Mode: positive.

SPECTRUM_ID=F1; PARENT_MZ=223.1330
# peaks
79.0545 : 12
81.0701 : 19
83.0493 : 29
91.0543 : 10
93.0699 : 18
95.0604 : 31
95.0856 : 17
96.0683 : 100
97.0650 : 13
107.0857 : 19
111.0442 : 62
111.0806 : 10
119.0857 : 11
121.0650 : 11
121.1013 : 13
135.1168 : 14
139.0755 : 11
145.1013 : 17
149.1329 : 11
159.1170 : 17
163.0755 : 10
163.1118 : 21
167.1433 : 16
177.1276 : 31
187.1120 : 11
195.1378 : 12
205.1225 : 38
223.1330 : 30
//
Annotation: Tentative composition C13H19O3+. Confidence 0.86. Observed at 7.5 min.
Assigned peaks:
- 79.0545: C6H7+
- 81.0701: C6H9+
- 83.0493: C5H7O+
- 91.0543: C7H7+
- 93.0699: C7H9+
- 95.0856: C7H11+
- 97.0650: C6H9O+
- 107.0857: C8H11+
- 111.0442: C6H7O2+
- 111.0806: C7H11O+
- 119.0857: C9H11+
- 121.0650: C8H9O+
- 121.1013: C9H13+
- 135.1168: C10H15+ loss of C3H4O3
- 139.0755: C8H11O2+ loss of C5H8O
- 145.1013: C11H13+ loss of C2H6O3
- 149.1329: C11H17+ loss of C2H2O3
- 159.1170: C12H15+ loss of CH2O2 + H2O
- 163.0755: C10H11O2+ loss of C3H8O
- 163.1118: C11H15O+ loss of C2H4O2
- 167.1433: C11H19O+ loss of C2O2
- 177.1276: C12H17O+ loss of CH2O2
- 187.1120: C13H15O+ loss of 2 H2O
- 195.1378: C12H19O2+ loss of CO
- 205.1225: C13H17O2+ loss of H2O
- 223.1330: C13H19O3+ (precursor)

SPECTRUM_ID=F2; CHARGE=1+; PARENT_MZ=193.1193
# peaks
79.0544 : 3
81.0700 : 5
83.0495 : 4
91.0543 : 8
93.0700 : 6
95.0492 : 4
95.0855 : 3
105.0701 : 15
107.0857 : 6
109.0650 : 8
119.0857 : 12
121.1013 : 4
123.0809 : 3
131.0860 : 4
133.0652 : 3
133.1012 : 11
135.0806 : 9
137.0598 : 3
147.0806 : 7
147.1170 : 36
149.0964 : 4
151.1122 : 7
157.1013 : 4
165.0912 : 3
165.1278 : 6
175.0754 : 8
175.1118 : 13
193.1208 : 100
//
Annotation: Tentative composition C10H18NaO2+. This ion alone may not settle the call. Observed at 7.5 min.

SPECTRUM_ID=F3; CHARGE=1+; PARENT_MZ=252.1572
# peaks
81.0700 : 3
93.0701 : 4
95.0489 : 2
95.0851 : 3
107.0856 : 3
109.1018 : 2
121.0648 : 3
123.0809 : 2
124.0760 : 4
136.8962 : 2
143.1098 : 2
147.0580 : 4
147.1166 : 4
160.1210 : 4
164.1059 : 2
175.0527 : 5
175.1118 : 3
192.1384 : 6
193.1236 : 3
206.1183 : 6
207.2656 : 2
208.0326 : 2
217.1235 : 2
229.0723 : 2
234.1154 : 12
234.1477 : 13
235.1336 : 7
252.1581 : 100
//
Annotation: Tentative composition C12H23NNaO3+. Observed at 7.6 min.

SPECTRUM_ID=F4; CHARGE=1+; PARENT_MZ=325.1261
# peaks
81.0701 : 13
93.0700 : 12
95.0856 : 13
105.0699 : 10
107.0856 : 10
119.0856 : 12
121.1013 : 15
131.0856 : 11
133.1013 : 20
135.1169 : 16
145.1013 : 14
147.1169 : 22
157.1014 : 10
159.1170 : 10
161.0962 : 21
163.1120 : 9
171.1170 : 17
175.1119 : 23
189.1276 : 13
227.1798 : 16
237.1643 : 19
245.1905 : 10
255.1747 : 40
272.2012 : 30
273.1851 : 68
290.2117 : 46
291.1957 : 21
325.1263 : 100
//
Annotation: Tentative composition C14H22NaO7+. This ion alone may not settle the call. Confidence 0.55. Observed at 7.7 min.
Assigned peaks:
- 81.0701: C6H9+
- 93.0700: C7H9+
- 95.0856: C7H11+
- 105.0699: C8H9+
- 107.0856: C8H11+
- 119.0856: C9H11+
- 121.1013: C9H13+
- 131.0856: C10H11+
- 133.1013: C10H13+
- 135.1169: C10H15+
- 145.1013: C11H13+
- 147.1169: C11H15+
- 157.1014: C12H13+
- 159.1170: C12H15+
- 161.0962: C11H13O+
- 163.1120: C11H15O+
- 171.1170: C13H15+
- 175.1119: C12H15O+
- 189.1276: C13H17O+
- 325.1263: C14H22NaO7+ (precursor)

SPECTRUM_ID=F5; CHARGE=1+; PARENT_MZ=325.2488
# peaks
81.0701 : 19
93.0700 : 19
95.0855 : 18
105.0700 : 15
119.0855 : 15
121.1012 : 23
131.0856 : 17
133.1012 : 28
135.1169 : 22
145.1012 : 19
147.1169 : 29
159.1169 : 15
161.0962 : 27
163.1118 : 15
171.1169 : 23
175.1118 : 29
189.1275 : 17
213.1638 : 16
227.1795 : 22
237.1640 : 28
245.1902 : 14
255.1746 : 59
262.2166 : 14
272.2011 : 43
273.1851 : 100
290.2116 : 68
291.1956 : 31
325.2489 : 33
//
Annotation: Ion C18H33N2O3+, likely [M+H]+ of C18H32N2O3; structure open. This scan alone may not settle the call. Confidence 0.79. Observed at 7.7 min.
Assigned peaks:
- 81.0701: C6H9+
- 93.0700: C7H9+
- 95.0855: C7H11+
- 105.0700: C8H9+
- 119.0855: C9H11+
- 121.1012: C9H13+
- 131.0856: C10H11+
- 133.1012: C10H13+
- 135.1169: C10H15+
- 145.1012: C11H13+
- 147.1169: C11H15+
- 159.1169: C12H15+
- 161.0962: C11H13O+
- 163.1118: C11H15O+
- 171.1169: C13H15+
- 175.1118: C12H15O+
- 213.1638: C16H21+
- 227.1795: C17H23+ loss of CH10N2O3
- 245.1902: C17H25O+ loss of CH8N2O2
- 262.2166: C17H28NO+ loss of CH5NO2
- 272.2011: C18H26NO+ loss of 2 H2O + NH3
- 290.2116: C18H28NO2+ loss of H2O + NH3
- 325.2489: C18H33N2O3+ (precursor)

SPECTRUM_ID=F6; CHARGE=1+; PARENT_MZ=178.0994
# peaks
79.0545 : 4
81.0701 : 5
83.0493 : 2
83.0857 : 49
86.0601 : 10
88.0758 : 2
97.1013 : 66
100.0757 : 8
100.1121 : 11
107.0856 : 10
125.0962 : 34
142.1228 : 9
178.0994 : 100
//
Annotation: [M+H]+ of C8H16ClNO; best candidate, uncertain: 8-chlorooctanamide, NC(=O)CCCCCCCCl. Likely class: Fatty Acyls. Confidence 0.64. Observed at 7.7 min.
Ranked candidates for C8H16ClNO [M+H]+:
- 8-chlorooctanamide, NC(=O)CCCCCCCCl (64%)
- something else (36%)
Assigned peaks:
- 79.0545: C6H7+ loss of C2H10ClNO
- 81.0701: C6H9+ loss of C2H8ClNO
- 83.0857: C6H11+ loss of C2H6ClNO
- 86.0601: C4H8NO+ loss of C4H9Cl
- 97.1013: C7H13+ loss of CH4ClNO
- 100.0757: C5H10NO+ loss of C3H7Cl
- 100.1121: C6H14N+ loss of C2H3ClO
- 142.1228: C8H16NO+ loss of HCl
- 178.0994: C8H17ClNO+ (precursor)

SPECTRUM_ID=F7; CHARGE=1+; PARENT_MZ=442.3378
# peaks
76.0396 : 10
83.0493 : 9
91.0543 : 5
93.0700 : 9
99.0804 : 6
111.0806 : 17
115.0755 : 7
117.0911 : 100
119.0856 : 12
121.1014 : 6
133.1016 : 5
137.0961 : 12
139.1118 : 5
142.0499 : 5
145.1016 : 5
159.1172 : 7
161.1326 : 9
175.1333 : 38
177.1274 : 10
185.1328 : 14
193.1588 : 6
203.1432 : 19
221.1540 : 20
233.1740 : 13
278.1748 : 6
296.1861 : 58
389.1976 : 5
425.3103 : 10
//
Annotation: Tentatively PPG (7), CC(O)COC(C)COC(C)COC(C)COC(C)COC(C)COC(C)CO or a related isomer (C21H44O8, [M+NH4]+). Confidence 0.56. Observed at 7.8 min.
Ranked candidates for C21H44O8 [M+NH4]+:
- PPG (7), CC(O)COC(C)COC(C)COC(C)COC(C)COC(C)COC(C)CO (21%)
- OCCCOCCCOCCCOCCCOCCCOCCCOCCCO (5%)
- something else (74%)
Assigned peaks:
- 83.0493: C5H7O+
- 91.0543: C7H7+
- 93.0700: C7H9+
- 99.0804: C6H11O+
- 111.0806: C7H11O+
- 115.0755: C6H11O2+
- 117.0911: C6H13O2+
- 119.0856: C9H11+
- 121.1014: C9H13+
- 133.1016: C10H13+
- 137.0961: C9H13O+
- 139.1118: C9H15O+
- 145.1016: C11H13+
- 159.1172: C12H15+
- 161.1326: C12H17+
- 175.1333: C9H19O3+
- 177.1274: C12H17O+
- 185.1328: C14H17+
- 193.1588: C13H21O+
- 203.1432: C14H19O+
- 221.1540: C14H21O2+
- 425.3103: C21H45O8+ loss of NH3

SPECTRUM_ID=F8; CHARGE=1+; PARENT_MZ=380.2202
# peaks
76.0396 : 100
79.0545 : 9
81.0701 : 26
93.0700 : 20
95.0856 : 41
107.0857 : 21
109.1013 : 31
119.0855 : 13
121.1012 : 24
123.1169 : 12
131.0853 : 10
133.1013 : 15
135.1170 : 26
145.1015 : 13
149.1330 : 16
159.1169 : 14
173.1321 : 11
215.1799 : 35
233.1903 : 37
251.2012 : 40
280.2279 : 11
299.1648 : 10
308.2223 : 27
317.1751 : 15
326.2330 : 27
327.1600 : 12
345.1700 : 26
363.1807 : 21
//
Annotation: By mass alone: 159.1169 C12H15+, 149.1330 C11H17+, 145.1015 C11H13+, 135.1170 C10H15+, 133.1013 C10H13+, 131.0853 C10H11+, 123.1169 C9H15+, 121.1012 C9H13+, 119.0855 C9H11+, 109.1013 C8H13+, 107.0857 C8H11+, 95.0856 C7H11+, 93.0700 C7H9+, 81.0701 C6H9+, 79.0545 C6H7+, 76.0396 C2H6NO2+. Observed at 7.9 min.

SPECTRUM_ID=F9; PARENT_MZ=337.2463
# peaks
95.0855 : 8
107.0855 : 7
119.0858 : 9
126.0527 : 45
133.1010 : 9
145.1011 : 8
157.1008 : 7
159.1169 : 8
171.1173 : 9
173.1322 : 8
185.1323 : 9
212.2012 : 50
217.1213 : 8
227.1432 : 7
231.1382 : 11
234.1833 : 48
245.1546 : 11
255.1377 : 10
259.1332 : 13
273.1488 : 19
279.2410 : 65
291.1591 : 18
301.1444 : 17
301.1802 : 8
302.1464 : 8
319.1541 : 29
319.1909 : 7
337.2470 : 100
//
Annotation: Tentative composition C17H34N2NaO3+. Confidence 0.59. Observed at 7.9 min.
Ranked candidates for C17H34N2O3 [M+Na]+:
- 2-[3-(decanoylamino)propyl-dimethylazaniumyl]acetate, CCCCCCCCCC(=O)NCCC[N+](C)(C)CC(=O)[O-] (17%)
- CCCCCCCCCCC(=O)NCCN(CC)CC(=O)O (in silico) (5%)
- something else (78%)
Assigned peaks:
- 95.0855: C7H11+
- 107.0855: C8H11+
- 119.0858: C9H11+
- 126.0527: C4H9NNaO2+
- 133.1010: C10H13+
- 145.1011: C11H13+
- 157.1008: C12H13+
- 159.1169: C12H15+
- 171.1173: C13H15+
- 173.1322: C13H17+
- 185.1323: C14H17+
- 212.2012: C13H26NO+
- 234.1833: C13H25NNaO+
- 279.2410: C15H32N2NaO+ loss of C2H2O2
- 337.2470: C17H34N2NaO3+ (precursor)

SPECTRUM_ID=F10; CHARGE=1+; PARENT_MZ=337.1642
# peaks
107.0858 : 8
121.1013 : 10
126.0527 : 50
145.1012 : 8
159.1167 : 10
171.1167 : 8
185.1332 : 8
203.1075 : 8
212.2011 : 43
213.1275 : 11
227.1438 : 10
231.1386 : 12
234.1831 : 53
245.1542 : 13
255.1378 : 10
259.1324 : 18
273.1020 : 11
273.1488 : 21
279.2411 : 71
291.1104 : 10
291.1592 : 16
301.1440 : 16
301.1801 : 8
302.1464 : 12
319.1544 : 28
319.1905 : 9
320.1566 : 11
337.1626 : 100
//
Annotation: Mass differences fit H2O to 319.1544, 2 H2O to 301.1440, CH2O2 to 291.1592, CH2O2 + H2O to 273.1488. By mass alone: 171.1167 C13H15+, 159.1167 C12H15+, 145.1012 C11H13+, 121.1013 C9H13+, 107.0858 C8H11+. Observed at 7.9 min.

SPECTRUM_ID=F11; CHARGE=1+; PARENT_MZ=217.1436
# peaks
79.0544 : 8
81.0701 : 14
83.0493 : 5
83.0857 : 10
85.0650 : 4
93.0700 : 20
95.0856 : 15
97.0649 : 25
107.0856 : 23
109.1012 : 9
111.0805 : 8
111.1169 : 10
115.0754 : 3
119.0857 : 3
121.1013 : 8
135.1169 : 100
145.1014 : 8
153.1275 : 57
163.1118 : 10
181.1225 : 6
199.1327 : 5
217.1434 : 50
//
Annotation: Likely Undecanedioic acid, O=C(O)CCCCCCCCCC(=O)O or a close isomer (C11H20O4, [M+H]+). Likely class: Fatty Acyls. Confidence 0.79. Observed at 7.9 min.
Ranked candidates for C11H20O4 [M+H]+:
- Undecanedioic acid, O=C(O)CCCCCCCCCC(=O)O (38%)
- something else (62%)
Assigned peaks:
- 79.0544: C6H7+
- 81.0701: C6H9+
- 83.0493: C5H7O+
- 83.0857: C6H11+
- 93.0700: C7H9+
- 95.0856: C7H11+
- 97.0649: C6H9O+
- 107.0856: C8H11+
- 109.1012: C8H13+
- 111.0805: C7H11O+
- 111.1169: C8H15+
- 121.1013: C9H13+ loss of C2H8O4
- 135.1169: C10H15+ loss of CH6O4
- 145.1014: C11H13+ loss of H8O4
- 153.1275: C10H17O+ loss of CH2O2 + H2O
- 163.1118: C11H15O+ loss of 3 H2O
- 181.1225: C11H17O2+ loss of 2 H2O
- 199.1327: C11H19O3+ loss of H2O
- 217.1434: C11H21O4+ (precursor)

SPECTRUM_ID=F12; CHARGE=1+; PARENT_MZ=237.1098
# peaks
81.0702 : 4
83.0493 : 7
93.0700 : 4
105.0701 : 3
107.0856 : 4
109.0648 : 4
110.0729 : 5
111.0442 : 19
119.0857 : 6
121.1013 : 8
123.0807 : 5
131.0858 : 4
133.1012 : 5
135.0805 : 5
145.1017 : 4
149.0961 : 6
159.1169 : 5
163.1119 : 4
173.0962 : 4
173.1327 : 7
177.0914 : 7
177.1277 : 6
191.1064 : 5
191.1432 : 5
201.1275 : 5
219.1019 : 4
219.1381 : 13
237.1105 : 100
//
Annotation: A weak lead: FA 11:2;O2, C11H18O4, [M+Na]+. This ion alone may not settle the call. Confidence 0.57. Observed at 8.0 min.
Assigned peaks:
- 81.0702: C6H9+
- 83.0493: C5H7O+
- 93.0700: C7H9+
- 105.0701: C8H9+
- 107.0856: C8H11+
- 109.0648: C7H9O+
- 111.0442: C6H7O2+
- 119.0857: C9H11+
- 121.1013: C9H13+
- 123.0807: C8H11O+
- 131.0858: C10H11+
- 133.1012: C10H13+
- 135.0805: C9H11O+
- 145.1017: C11H13+ loss of H5NaO4
- 149.0961: C10H13O+ loss of CH5NaO3
- 163.1119: C11H15O+ loss of H3NaO3
- 177.0914: C11H13O2+ loss of H5NaO2
- 237.1105: C11H18NaO4+ (precursor)

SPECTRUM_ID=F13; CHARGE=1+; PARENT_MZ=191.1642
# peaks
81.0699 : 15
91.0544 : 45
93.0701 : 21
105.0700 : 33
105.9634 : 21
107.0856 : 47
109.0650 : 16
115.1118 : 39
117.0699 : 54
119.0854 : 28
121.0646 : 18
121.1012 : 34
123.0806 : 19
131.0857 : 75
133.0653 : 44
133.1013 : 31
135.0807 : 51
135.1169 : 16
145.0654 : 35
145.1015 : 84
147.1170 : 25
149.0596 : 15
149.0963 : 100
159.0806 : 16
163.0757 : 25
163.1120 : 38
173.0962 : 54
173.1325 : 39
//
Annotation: Ion C10H23O3+, likely [M+H]+ of C10H22O3; structure open. Much of the strong signal is not assigned to this ion. Observed at 8.0 min.

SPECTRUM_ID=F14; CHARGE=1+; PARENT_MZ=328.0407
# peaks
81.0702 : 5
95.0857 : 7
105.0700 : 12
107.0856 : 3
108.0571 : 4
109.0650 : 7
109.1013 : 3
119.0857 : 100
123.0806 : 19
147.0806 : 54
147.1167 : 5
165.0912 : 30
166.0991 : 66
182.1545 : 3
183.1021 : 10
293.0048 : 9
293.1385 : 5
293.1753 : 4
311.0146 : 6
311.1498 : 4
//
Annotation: By mass alone: 123.0806 C8H11O+, 119.0857 C9H11+, 109.0650 C7H9O+, 105.0700 C8H9+, 95.0857 C7H11+, 81.0702 C6H9+. Tentative formulas, best first: C14H15ClNO4S+ (85% of fragment height). Observed at 8.0 min.

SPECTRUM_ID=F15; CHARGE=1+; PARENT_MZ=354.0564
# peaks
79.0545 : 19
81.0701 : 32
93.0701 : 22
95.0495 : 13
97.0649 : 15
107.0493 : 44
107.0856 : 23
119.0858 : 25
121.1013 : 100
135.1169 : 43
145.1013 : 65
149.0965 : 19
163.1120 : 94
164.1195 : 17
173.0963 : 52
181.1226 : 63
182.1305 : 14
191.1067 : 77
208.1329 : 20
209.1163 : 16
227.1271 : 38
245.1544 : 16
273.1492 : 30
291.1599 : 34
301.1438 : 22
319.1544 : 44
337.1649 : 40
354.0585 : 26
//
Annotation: By mass alone: 149.0965 C10H13O+, 145.1013 C11H13+, 135.1169 C10H15+, 121.1013 C9H13+, 119.0858 C9H11+, 107.0856 C8H11+, 107.0493 C7H7O+, 97.0649 C6H9O+, 95.0495 C6H7O+, 93.0701 C7H9+, 81.0701 C6H9+, 79.0545 C6H7+. Tentative formulas, best first: C9H18NNaO10P+ (63% of fragment height); C16H17ClNO4S+ (69% of fragment height). Observed at 8.0 min.

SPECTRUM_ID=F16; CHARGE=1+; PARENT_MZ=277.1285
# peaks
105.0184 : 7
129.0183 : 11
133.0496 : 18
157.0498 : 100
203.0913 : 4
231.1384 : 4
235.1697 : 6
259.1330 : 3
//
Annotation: [M+H]+ of C12H20O7; best candidate, uncertain: Triethyl citrate, CCOC(=O)CC(O)(CC(=O)OCC)C(=O)OCC. Confidence 0.62. Observed at 8.1 min.
Ranked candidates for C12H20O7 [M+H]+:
- Triethyl citrate, CCOC(=O)CC(O)(CC(=O)OCC)C(=O)OCC (62%)
- something else (38%)
Assigned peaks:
- 105.0184: C3H5O4+
- 129.0183: C5H5O4+
- 133.0496: C5H9O4+
- 157.0498: C7H9O4+

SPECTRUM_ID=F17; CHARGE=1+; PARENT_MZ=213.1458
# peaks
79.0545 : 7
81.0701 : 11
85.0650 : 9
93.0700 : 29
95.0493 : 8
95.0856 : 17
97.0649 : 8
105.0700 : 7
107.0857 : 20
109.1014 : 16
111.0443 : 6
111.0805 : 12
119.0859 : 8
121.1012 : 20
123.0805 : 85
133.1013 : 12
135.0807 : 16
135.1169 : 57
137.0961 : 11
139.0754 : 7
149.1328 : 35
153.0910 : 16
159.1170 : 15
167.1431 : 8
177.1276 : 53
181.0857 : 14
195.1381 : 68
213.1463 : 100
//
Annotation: By mass alone: 153.0910 C9H13O2+, 139.0754 C8H11O2+, 137.0961 C9H13O+. Observed at 8.1 min.

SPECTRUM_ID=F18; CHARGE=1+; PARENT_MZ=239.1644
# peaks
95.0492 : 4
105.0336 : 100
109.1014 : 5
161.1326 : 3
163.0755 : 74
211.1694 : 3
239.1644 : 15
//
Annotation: Ion C14H23O3+, likely [M+H]+ of C14H22O3; structure open. Confidence 0.83. Observed at 8.2 min.
Assigned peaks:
- 95.0492: C6H7O+
- 105.0336: C7H5O+
- 109.1014: C8H13+
- 239.1644: C14H23O3+ (precursor)

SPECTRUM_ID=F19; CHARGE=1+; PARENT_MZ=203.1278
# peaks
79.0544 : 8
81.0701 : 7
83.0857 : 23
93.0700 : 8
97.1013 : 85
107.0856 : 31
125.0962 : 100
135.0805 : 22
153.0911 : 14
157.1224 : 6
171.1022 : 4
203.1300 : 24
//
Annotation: Tentatively COC(=O)CCCCCCCC(=O)O or a related isomer (C10H18O4, [M+H]+). Confidence 0.52. Observed at 8.2 min.
Ranked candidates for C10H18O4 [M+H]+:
- COC(=O)CCCCCCCC(=O)O (39%)
- Sebacic acid, O=C(O)CCCCCCCCC(=O)O (9%)
- something else (52%)
Assigned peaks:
- 79.0544: C6H7+
- 81.0701: C6H9+
- 83.0857: C6H11+
- 93.0700: C7H9+
- 97.1013: C7H13+
- 107.0856: C8H11+ loss of C2H8O4
- 125.0962: C8H13O+ loss of C2H6O3
- 135.0805: C9H11O+ loss of CH8O3
- 153.0911: C9H13O2+ loss of CH6O2
- 157.1224: C9H17O2+ loss of CH2O2
- 203.1300: C10H19O4+ (precursor)

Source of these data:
Acquired on: Q Exactive
Study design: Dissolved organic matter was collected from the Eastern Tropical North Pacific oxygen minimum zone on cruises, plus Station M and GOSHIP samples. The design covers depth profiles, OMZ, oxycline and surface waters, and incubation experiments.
Run type: blank
Method: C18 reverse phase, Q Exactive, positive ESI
Dataset: Lab ETNP 2017 and 2018
